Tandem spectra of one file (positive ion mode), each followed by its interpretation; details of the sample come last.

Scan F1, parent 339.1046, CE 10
339.1051: I = 100 C12H23N2O5S2+ precursor
218.0848: I = 16 C9H16NO3S+
241.0313: I = 10 C6H13N2O4S2+ loss of C6H10O
163.0753: I = 6 C10H11O2+
293.0992: I = 4 C11H21N2O3S2+ loss of CH2O2
153.9991: I = 3 C3H8NO2S2+
220.1002: I = 1 C9H18NO3S+
Interpretation: [M+H]+ of C12H22N2O5S2; best candidate, uncertain: CCCCCC(=O)NC(CSSCC(N)C(=O)O)C(=O)O. Class: Carboxylic acids and derivatives.
Ranked candidates for C12H22N2O5S2 [M+H]+: 62% CCCCCC(=O)NC(CSSCC(N)C(=O)O)C(=O)O | 38% none of these

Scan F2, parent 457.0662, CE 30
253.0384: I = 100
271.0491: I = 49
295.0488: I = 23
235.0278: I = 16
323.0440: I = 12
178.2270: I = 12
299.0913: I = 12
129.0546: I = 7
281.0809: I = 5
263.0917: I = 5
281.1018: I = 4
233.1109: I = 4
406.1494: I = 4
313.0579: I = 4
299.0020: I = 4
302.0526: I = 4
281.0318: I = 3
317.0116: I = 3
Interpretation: Candidate ion formulas, none certain: C16H17N4O10S+ (85% of fragment height). Low-mass fragments fit 129.0546 C6H9O3+.

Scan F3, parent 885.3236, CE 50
136.0758: I = 100 C8H10NO+
70.0653: I = 68 C4H8N+
225.1711: I = 37 C11H21N4O+
112.0871: I = 31 C5H10N3+
86.0966: I = 29 C5H12N+
251.1027: I = 24 C12H15N2O4+
122.0269: I = 20 C3H8NO2S+
303.1450: I = 18
115.0863: I = 16 C5H11N2O+
178.2251: I = 13
91.0543: I = 12 C7H7+
113.0708: I = 10 C5H9N2O+
235.1107: I = 10
153.9988: I = 9
271.1761: I = 8 C12H23N4O3+
142.0497: I = 7 C6H8NO3+
185.0554: I = 7 C7H9N2O4+
88.0394: I = 7 C3H6NO2+
Interpretation: Ion formula probably C35H53N10O13S2+.

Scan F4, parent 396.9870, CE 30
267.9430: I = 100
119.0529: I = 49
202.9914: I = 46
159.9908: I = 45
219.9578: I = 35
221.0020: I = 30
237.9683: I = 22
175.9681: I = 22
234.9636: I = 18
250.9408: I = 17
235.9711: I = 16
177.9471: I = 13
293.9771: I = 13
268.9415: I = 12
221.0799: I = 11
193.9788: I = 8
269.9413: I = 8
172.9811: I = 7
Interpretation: Likely inorganic or metal-containing ion. This scan alone may not settle the call.

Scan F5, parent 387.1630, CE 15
387.1628: I = 100 C16H28NaO9+ precursor
211.1308: I = 58 C10H20NaO3+
185.0923: I = 6
193.1226: I = 5 C12H17O2+
369.1565: I = 3
211.0797: I = 3
175.1484: I = 2
129.0548: I = 2
210.0761: I = 2
211.0967: I = 2
195.0653: I = 1
272.1396: I = 1
157.0972: I = 1
Interpretation: C16H28NaO9+; most likely C16H28O9 as [M+Na]+. No structure assigned.

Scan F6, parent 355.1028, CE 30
179.0704: I = 100 C10H11O3+
137.0601: I = 10 C8H9O2+
308.8999: I = 9
151.0755: I = 7 C9H11O2+
114.0664: I = 4
272.0098: I = 3
141.0181: I = 3
161.0597: I = 3
228.0194: I = 2
Interpretation: Ion formula probably C16H19O9+.

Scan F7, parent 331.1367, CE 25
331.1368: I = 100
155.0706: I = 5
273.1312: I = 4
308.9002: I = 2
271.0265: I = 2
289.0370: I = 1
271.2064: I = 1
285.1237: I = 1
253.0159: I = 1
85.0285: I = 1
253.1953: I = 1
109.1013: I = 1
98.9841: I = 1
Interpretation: Ion formula probably C18H20NO5+. The selected precursor is its M+1 isotope peak.

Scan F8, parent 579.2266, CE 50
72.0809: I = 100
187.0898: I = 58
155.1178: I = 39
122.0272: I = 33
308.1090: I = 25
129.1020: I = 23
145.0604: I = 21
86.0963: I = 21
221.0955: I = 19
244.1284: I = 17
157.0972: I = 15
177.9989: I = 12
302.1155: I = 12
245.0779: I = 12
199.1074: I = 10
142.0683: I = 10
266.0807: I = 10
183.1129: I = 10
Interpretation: Low-mass fragments fit 157.0972 C7H13N2O2+, 155.1178 C8H15N2O+, 129.1020 C6H13N2O+, 86.0963 C5H12N+, 72.0809 C4H10N+. Often a marker: 86.0963 (leucine or isoleucine immonium); isomers are possible.

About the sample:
Species named by the depositors: Homo sapiens
Study: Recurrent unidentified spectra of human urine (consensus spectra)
